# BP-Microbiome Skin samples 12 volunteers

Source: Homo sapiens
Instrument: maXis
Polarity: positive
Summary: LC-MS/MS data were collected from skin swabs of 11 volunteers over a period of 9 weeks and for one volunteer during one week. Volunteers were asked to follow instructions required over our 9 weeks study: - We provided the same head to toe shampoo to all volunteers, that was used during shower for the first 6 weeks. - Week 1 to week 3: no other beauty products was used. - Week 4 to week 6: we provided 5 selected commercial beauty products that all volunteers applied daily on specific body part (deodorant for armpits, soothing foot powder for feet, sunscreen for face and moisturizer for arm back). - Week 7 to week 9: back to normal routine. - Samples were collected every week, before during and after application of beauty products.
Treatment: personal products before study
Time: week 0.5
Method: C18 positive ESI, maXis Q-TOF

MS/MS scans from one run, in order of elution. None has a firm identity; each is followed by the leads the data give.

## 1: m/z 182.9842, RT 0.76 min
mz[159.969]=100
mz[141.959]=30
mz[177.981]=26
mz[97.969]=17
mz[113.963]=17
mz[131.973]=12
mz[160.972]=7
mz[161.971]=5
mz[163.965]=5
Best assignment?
Reads as inorganic or metal-containing ion. Estimated probability 0.80.

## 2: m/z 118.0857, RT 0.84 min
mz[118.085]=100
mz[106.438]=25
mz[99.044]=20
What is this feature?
Ion formula probably C5H12NO2+. A better scan would help confirm this.

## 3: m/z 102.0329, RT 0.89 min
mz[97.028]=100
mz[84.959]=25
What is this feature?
Ion formula probably C7H4N+. Possibly formed in the source. Much of the strong signal is not assigned to this ion.

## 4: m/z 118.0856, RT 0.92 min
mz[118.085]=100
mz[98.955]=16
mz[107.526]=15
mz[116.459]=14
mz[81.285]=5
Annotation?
The ion is C5H12NO2+. A better scan would help confirm this.

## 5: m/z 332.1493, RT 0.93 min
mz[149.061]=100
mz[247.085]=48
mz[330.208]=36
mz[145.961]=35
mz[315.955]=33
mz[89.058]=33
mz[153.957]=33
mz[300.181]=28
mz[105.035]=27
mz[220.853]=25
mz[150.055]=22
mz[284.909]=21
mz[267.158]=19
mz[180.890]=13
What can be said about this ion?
Ion formula probably C18H22NO5+. Much of the strong signal is not assigned to this ion.

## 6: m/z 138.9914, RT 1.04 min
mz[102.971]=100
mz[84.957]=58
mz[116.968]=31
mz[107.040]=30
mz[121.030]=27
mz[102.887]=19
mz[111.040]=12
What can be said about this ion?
Reads as inorganic or metal-containing ion. Estimated probability 0.80.

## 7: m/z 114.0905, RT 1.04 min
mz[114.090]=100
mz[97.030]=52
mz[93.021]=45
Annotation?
The ion is C6H12NO+. A better scan would help confirm this.

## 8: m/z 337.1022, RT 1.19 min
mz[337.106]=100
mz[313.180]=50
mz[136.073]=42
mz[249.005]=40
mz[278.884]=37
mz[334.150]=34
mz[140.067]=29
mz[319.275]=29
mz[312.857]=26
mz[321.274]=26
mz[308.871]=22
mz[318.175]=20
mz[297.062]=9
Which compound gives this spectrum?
Ion formula probably C18H18NaO5+. Another ion of the same compound would help confirm this. Much of the strong signal is not assigned to this ion.

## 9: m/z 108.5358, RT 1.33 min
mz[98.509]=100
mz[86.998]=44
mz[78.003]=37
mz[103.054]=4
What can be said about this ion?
Reads as inorganic or metal-containing ion. A better scan would help confirm this. Estimated probability 0.63.

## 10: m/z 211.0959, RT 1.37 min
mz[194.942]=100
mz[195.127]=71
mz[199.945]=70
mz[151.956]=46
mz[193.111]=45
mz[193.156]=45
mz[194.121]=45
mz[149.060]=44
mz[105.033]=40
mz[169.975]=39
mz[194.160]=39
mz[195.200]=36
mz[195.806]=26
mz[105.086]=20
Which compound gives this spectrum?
The ion is C11H15O4+. A better scan would help confirm this. Much of the strong signal is not assigned to this ion.

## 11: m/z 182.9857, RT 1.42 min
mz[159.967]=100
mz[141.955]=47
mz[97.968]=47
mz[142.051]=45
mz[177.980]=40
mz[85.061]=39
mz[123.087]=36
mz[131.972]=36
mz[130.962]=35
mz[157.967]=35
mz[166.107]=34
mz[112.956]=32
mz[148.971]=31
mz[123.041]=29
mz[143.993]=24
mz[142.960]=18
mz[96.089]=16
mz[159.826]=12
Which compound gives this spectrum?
Reads as inorganic or metal-containing ion. A better scan would help confirm this. Estimated probability 0.75.

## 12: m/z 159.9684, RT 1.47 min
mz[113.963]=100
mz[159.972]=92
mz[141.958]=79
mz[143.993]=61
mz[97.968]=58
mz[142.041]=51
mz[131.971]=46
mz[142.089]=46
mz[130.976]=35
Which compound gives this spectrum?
Reads as inorganic or metal-containing ion. Estimated probability 0.80.

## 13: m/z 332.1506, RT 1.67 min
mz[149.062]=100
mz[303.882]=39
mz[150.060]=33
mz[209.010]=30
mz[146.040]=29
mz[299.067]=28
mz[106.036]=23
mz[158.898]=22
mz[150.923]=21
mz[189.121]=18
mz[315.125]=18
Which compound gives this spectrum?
Ion formula probably C18H22NO5+. A better scan would help confirm this. Much of the strong signal is not assigned to this ion.

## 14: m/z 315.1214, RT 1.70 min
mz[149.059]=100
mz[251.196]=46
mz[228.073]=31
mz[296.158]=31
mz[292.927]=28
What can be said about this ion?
Ion formula probably C18H19O5+. Another ion of the same compound would help confirm this. Much of the strong signal is not assigned to this ion.

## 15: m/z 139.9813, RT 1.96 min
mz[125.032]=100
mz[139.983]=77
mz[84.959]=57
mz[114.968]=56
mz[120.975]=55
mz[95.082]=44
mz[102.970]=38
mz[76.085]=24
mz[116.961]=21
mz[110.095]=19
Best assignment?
Reads as inorganic or metal-containing ion. A better scan would help confirm this. Estimated probability 0.75.
